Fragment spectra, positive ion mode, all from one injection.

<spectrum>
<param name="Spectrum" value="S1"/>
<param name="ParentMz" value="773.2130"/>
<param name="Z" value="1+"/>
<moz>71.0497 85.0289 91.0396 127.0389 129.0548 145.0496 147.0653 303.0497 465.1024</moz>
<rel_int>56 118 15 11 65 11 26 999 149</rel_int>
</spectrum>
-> Ion C33H41O21+, likely [M+H]+ of C33H40O21; structure open. Class: Flavonoids. Retention 207 s.
Chance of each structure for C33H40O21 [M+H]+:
  0.08 CC1OC(OC2C(Oc3c(-c4ccc(O)c(O)c4)oc4cc(OC5OC(CO)C(O)C(O)C5O)cc(O)c4c3=O)OC(CO)C(O)C2O)C(O)C(O)C1O
  0.04 CC1OC(OCC2OC(Oc3c(-c4ccc(O)cc4)oc4cc(O)c(OC5OC(CO)C(O)C(O)C5O)c(O)c4c3=O)C(O)C(O)C2O)C(O)C(O)C1O
  0.03 CC1OC(OCC2OC(Oc3cc(O)c4c(=O)c(OC5OC(CO)C(O)C(O)C5O)c(-c5ccc(O)c(O)c5)oc4c3)C(O)C(O)C2O)C(O)C(O)C1O
  0.85 not listed
Annotated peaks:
  71.0497 C4H7O+
  85.0289 C4H5O2+
  129.0548 C6H9O3+
  303.0497 C15H11O7+
  465.1024 C21H21O12+

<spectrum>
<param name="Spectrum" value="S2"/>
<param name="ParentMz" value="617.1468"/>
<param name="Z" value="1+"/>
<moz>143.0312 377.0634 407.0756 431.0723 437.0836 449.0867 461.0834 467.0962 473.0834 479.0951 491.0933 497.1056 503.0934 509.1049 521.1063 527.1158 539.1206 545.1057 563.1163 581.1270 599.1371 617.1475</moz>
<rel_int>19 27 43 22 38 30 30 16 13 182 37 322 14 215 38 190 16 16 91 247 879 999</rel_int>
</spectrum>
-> [M+Na]+ of C27H30O15, probably Vicenin 2, O=c1cc(-c2ccc(O)cc2)oc2c(C3OC(CO)C(O)C(O)C3O)c(O)c(C3OC(CO)C(O)C(O)C3O)c(O)c12. Class: Flavonoids. Retention 211 s.
Chance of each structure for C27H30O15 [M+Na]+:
  0.83 Vicenin 2, O=c1cc(-c2ccc(O)cc2)oc2c(C3OC(CO)C(O)C(O)C3O)c(O)c(C3OC(CO)C(O)C(O)C3O)c(O)c12
  0.04 O=c1c(-c2ccc(O)cc2)coc2c(C3OC(CO)C(O)C(O)C3O)c(O)c(C3OC(CO)C(O)C(O)C3O)c(O)c12
  0.13 not listed
Annotated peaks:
  437.0836 C21H18NaO9+
  479.0951 C23H20NaO10+
  497.1056 C23H22NaO11+
  509.1049 C24H22NaO11+
  527.1158 C24H24NaO12+
  599.1371 C27H28NaO14+
  617.1475 C27H30NaO15+ (precursor)

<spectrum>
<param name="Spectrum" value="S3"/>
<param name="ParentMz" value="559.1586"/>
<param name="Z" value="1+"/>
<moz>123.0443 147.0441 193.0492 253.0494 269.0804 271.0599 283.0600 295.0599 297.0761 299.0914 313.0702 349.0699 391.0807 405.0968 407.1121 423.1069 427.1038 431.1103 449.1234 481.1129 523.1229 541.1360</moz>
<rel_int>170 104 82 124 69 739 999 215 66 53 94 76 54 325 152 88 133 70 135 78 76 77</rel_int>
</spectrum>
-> Ion C31H27O10+, likely [M+H]+ of C31H26O10; structure open. Retention 212 s.
Annotated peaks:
  123.0443 C7H7O2+
  147.0441 C9H7O2+
  193.0492 C10H9O4+
  253.0494 C15H9O4+
  269.0804 C16H13O4+
  271.0599 C15H11O5+
  283.0600 C16H11O5+
  295.0599 C17H11O5+
  297.0761 C17H13O5+
  299.0914 C17H15O5+
  313.0702 C17H13O6+
  349.0699 C20H13O6+
  391.0807 C22H15O7+
  405.0968 C23H17O7+
  407.1121 C23H19O7+
  423.1069 C23H19O8+
  427.1038 C22H19O9+
  449.1234 C25H21O8+
  481.1129 C25H21O10+

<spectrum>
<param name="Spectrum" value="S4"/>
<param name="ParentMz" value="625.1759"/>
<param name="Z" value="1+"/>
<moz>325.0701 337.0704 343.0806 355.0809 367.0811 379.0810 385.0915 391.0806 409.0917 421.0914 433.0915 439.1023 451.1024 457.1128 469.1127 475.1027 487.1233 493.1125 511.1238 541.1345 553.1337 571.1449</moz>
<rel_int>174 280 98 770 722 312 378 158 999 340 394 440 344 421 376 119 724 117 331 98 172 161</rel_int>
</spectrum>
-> Composition C28H33O16+; not identified further. Retention 215 s.
Annotated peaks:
  325.0701 C18H13O6+
  337.0704 C19H13O6+
  343.0806 C18H15O7+
  355.0809 C19H15O7+
  367.0811 C20H15O7+
  385.0915 C20H17O8+
  457.1128 C23H21O10+
  475.1027 C26H19O9+
  487.1233 C24H23O11+
  493.1125 C26H21O10+
  511.1238 C26H23O11+
  541.1345 C27H25O12+
  553.1337 C28H25O12+
  571.1449 C28H27O13+

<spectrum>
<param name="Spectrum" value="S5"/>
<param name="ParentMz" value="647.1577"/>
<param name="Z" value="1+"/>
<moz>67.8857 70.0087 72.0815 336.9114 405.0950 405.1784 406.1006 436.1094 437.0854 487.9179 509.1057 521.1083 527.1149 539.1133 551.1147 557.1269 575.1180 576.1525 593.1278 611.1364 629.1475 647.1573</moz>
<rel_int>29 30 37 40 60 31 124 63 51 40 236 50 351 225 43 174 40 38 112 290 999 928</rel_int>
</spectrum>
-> [M+Na]+ of C28H32O16; a weak lead is COc1ccc(-c2cc(=O)c3c(O)c(C4OC(CO)C(O)C(O)C4O)c(O)c(C4OC(CO)C(O)C(O)C4O)c3o2)cc1O or something close to it. Retention 216 s.
Chance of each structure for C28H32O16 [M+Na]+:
  0.19 3,8-Di-C-glucopyranosyldiosmetin, COc1ccc(-c2oc3c(C4OC(CO)C(O)C(O)C4O)c(O)cc(O)c3c(=O)c2C2OC(CO)C(O)C(O)C2O)cc1O
  0.10 COc1cc(-c2cc(=O)c3c(O)c(C4OC(CO)C(O)C(O)C4O)c(O)c(C4OC(CO)C(O)C(O)C4O)c3o2)ccc1O
  0.10 COc1ccc(-c2cc(=O)c3c(O)c(C4OC(CO)C(O)C(O)C4O)c(O)c(C4OC(CO)C(O)C(O)C4O)c3o2)cc1O
  0.04 COc1ccc(-c2oc3c(C4OC(CO)C(O)C(O)C4O)c(O)c(C4OC(CO)C(O)C(O)C4O)c(O)c3c(=O)c2O)cc1
  0.57 not listed
Annotated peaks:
  405.0950 C21H18NaO7+
  437.0854 C21H18NaO9+
  509.1057 C24H22NaO11+
  521.1083 C27H21O11+
  527.1149 C24H24NaO12+
  557.1269 C25H26NaO13+
  629.1475 C28H30NaO15+
  647.1573 C28H32NaO16+ (precursor)

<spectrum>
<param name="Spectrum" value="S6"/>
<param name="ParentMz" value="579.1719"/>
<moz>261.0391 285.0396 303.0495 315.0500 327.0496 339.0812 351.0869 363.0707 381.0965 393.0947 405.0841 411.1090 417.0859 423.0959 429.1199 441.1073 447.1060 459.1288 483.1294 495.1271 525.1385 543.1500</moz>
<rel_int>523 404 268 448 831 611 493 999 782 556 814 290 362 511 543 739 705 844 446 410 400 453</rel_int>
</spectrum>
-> Best ion formula, uncertain: C27H31O14+. Retention 219 s.
Annotated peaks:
  261.0391 C13H9O6+
  285.0396 C15H9O6+
  303.0495 C15H11O7+
  315.0500 C16H11O7+
  327.0496 C17H11O7+
  351.0869 C20H15O6+
  363.0707 C17H15O9+
  381.0965 C21H17O7+
  459.1288 C23H23O10+
  483.1294 C25H23O10+
  525.1385 C27H25O11+
  543.1500 C27H27O12+

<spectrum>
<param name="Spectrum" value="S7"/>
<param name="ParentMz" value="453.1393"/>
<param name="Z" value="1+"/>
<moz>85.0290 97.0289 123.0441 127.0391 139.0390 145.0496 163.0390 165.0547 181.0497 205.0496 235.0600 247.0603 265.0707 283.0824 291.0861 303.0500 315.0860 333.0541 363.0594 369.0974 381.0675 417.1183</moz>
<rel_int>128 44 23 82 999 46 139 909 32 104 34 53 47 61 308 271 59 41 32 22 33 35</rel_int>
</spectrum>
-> [M+H]+ of C21H24O11; a weak lead is Catechin 7-O-glucopyranoside, OCC1OC(Oc2cc(O)c3c(c2)OC(c2ccc(O)c(O)c2)C(O)C3)C(O)C(O)C1O or something close to it. Retention 225 s.
Chance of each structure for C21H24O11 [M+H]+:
  0.27 Catechin 7-O-glucopyranoside, OCC1OC(Oc2cc(O)c3c(c2)OC(c2ccc(O)c(O)c2)C(O)C3)C(O)C(O)C1O
  0.12 Catechin-5-O-glucoside, OCC1OC(Oc2cc(O)cc3c2CC(O)C(c2ccc(O)c(O)c2)O3)C(O)C(O)C1O
  0.03 Catechin 3'-glucoside, OCC1OC(Oc2cc(C3Oc4cc(O)cc(O)c4CC3O)ccc2O)C(O)C(O)C1O
  0.58 not listed
Annotated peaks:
  85.0290 C4H5O2+
  97.0289 C5H5O2+
  127.0391 C6H7O3+
  139.0390 C7H7O3+
  145.0496 C6H9O4+
  163.0390 C9H7O3+
  165.0547 C9H9O3+
  205.0496 C11H9O4+
  247.0603 C13H11O5+
  265.0707 C13H13O6+
  291.0861 C15H15O6+
  303.0500 C15H11O7+
  315.0860 C17H15O6+

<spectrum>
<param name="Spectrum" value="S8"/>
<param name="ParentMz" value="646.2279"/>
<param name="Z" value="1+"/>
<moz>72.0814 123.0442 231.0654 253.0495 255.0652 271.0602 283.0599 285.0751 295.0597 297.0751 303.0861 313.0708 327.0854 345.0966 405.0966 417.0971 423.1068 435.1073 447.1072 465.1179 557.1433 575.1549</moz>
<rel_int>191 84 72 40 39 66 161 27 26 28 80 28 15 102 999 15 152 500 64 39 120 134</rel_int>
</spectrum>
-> Formula candidates: C35H36NO11+ 0.54. Assuming C35H36NO11+: fragment formulas: 575.1549 C31H27O11+, 557.1433 C31H25O10+, 447.1072 C25H19O8+, 435.1073 C24H19O8+, 423.1068 C23H19O8+, 405.0966 C23H17O7+, 345.0966 C18H17O7+, 303.0861 C16H15O6+, 283.0599 C16H11O5+, 271.0602 C15H11O5+, 253.0495 C15H9O4+, 231.0654 C13H11O4+, 123.0442 C7H7O2+, 72.0814 C4H10N+. Retention 235 s.

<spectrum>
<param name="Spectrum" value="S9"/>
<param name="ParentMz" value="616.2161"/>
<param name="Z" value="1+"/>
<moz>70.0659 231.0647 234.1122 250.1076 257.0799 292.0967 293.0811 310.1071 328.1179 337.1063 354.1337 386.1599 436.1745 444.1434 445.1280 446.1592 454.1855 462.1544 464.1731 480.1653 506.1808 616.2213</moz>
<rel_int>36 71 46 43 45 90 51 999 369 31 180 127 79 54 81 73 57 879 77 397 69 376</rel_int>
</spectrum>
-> Ion C34H34NO10+, likely [M+H]+ of C34H33NO10; structure open. Retention 253 s.
Annotated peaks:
  231.0647 C13H11O4+
  234.1122 C13H16NO3+
  250.1076 C13H16NO4+
  292.0967 C18H14NO3+
  293.0811 C18H13O4+
  310.1071 C18H16NO4+
  328.1179 C18H18NO5+
  354.1337 C20H20NO5+
  386.1599 C21H24NO6+
  436.1745 C25H26NO6+
  444.1434 C26H22NO6+
  445.1280 C26H21O7+
  446.1592 C26H24NO6+
  454.1855 C25H28NO7+
  462.1544 C26H24NO7+
  480.1653 C26H26NO8+
  506.1808 C28H28NO8+
  616.2213 C34H34NO10+ (precursor)

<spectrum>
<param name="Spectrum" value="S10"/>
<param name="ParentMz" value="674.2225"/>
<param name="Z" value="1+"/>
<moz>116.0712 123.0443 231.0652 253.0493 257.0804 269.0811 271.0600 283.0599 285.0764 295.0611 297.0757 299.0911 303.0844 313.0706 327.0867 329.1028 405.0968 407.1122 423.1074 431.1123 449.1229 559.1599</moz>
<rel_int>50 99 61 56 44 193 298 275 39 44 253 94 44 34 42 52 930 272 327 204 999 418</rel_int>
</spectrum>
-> Best ion formula, uncertain: C36H36NO12+. Retention 261 s.
Annotated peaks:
  116.0712 C5H10NO2+
  123.0443 C7H7O2+
  231.0652 C13H11O4+
  253.0493 C15H9O4+
  257.0804 C15H13O4+
  269.0811 C16H13O4+
  271.0600 C15H11O5+
  283.0599 C16H11O5+
  295.0611 C17H11O5+
  297.0757 C17H13O5+
  299.0911 C17H15O5+
  327.0867 C18H15O6+
  329.1028 C18H17O6+
  405.0968 C23H17O7+
  407.1122 C23H19O7+
  423.1074 C23H19O8+
  431.1123 C25H19O7+
  449.1229 C25H21O8+
  559.1599 C31H27O10+

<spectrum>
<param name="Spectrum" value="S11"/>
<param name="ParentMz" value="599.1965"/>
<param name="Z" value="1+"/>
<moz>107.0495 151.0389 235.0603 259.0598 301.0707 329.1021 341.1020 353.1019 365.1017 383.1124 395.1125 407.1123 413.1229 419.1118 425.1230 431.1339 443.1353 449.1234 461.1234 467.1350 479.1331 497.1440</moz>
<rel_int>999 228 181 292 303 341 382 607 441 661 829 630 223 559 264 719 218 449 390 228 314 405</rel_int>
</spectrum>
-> [M+H]+ of C27H34O15; best candidate, uncertain: Phloretin + C-Hex, C-Hex, O=C(CCc1ccc(O)cc1)c1c(O)c(C2OC(CO)C(O)C(O)C2O)c(O)c(C2OC(CO)C(O)C(O)C2O)c1O. Class: Linear 1,3-diarylpropanoids. Retention 264 s.
Chance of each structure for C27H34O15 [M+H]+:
  0.52 Phloretin + C-Hex, C-Hex, O=C(CCc1ccc(O)cc1)c1c(O)c(C2OC(CO)C(O)C(O)C2O)c(O)c(C2OC(CO)C(O)C(O)C2O)c1O
  0.03 O=C(CCc1cc(C2OC(CO)C(O)C(O)C2O)c(O)c(C2OC(CO)C(O)C(O)C2O)c1)c1c(O)cc(O)cc1O
  0.45 not listed
Annotated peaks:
  107.0495 C7H7O+
  151.0389 C8H7O3+
  235.0603 C12H11O5+
  259.0598 C14H11O5+
  301.0707 C16H13O6+
  329.1021 C18H17O6+
  341.1020 C19H17O6+
  419.1118 C24H19O7+
  431.1339 C22H23O9+
  449.1234 C25H21O8+
  467.1350 C25H23O9+
  479.1331 C26H23O9+
  497.1440 C26H25O10+

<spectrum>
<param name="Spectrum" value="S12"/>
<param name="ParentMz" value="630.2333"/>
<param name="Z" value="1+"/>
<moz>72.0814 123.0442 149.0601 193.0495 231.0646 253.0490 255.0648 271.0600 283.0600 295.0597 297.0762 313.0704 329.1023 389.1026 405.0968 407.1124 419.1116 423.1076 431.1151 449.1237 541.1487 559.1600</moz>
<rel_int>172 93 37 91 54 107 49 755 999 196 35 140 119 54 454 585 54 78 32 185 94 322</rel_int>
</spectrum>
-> Best ion formula, uncertain: C35H36NO10+. Retention 265 s.
Annotated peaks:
  72.0814 C4H10N+
  123.0442 C7H7O2+
  193.0495 C10H9O4+
  231.0646 C13H11O4+
  253.0490 C15H9O4+
  255.0648 C15H11O4+
  271.0600 C15H11O5+
  283.0600 C16H11O5+
  295.0597 C17H11O5+
  313.0704 C17H13O6+
  329.1023 C18H17O6+
  389.1026 C23H17O6+
  405.0968 C23H17O7+
  407.1124 C23H19O7+
  419.1116 C24H19O7+
  423.1076 C23H19O8+
  449.1237 C25H21O8+
  541.1487 C31H25O9+
  559.1600 C31H27O10+

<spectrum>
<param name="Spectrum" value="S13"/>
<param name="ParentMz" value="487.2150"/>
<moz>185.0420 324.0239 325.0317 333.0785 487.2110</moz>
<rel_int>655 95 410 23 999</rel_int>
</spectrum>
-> Best ion formula, uncertain: C21H36NaO11+. A better scan would help confirm this. Retention 272 s.
Chance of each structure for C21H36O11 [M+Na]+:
  0.11 C=CC(C)(CCC=C(C)CO)OC1OC(COC2OCC(O)C(O)C2O)C(O)C(O)C1O
  0.03 C=CC(C)(CCC=C(C)CO)OC1OC(COC2OCC(O)(CO)C2O)C(O)C(O)C1O
  0.86 not listed
Annotated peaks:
  185.0420 C6H10NaO5+
  487.2110 C21H36NaO11+ (precursor)

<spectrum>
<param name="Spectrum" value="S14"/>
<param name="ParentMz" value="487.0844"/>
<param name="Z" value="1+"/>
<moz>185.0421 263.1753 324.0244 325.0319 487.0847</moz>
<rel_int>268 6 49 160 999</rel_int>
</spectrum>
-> [M+Na]+ of C21H20O12; a weak lead is Hyperoside, O=c1c(OC2OC(CO)C(O)C(O)C2O)c(-c2ccc(O)c(O)c2)oc2cc(O)cc(O)c12 or something close to it. Class: Flavonoids. Retention 274 s.
Chance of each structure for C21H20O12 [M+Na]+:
  0.65 Hyperoside, O=c1c(OC2OC(CO)C(O)C(O)C2O)c(-c2ccc(O)c(O)c2)oc2cc(O)cc(O)c12
  0.08 Isoquercitroside, O=c1c(OC2OC(C(O)CO)C(O)C2O)c(-c2ccc(O)c(O)c2)oc2cc(O)cc(O)c12
  0.27 not listed
Annotated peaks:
  185.0421 C6H10NaO5+
  324.0244 C15H9NaO7+•
  325.0319 C15H10NaO7+
  487.0847 C21H20NaO12+ (precursor)

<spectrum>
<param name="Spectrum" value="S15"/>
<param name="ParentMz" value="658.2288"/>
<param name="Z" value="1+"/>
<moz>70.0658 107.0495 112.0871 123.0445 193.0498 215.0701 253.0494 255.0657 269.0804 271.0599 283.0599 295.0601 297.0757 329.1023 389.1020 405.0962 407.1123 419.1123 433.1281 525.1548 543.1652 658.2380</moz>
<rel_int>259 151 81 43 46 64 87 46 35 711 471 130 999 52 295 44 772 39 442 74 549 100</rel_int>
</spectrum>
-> Formula candidates: C36H36NO11+ 0.51. Assuming C36H36NO11+: main product ions: 543.1652 C31H27O9+, 525.1548 C31H25O8+, 433.1281 C25H21O7+, 407.1123 C23H19O7+, 405.0962 C23H17O7+, 389.1020 C23H17O6+, 329.1023 C18H17O6+, 297.0757 C17H13O5+, 295.0601 C17H11O5+, 283.0599 C16H11O5+, 271.0599 C15H11O5+, 255.0657 C15H11O4+, 253.0494 C15H9O4+, 215.0701 C13H11O3+, 193.0498 C10H9O4+, 123.0445 C7H7O2+, 107.0495 C7H7O+, 70.0658 C4H8N+. Retention 276 s.

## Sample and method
Organism or sample type: Dalbergia ecastaphyllum
Instrument: Orbitrap Fusion
Setting: botanical garden, adult live plants
Dataset: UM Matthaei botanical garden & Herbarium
Tags: Plant peptides
Repository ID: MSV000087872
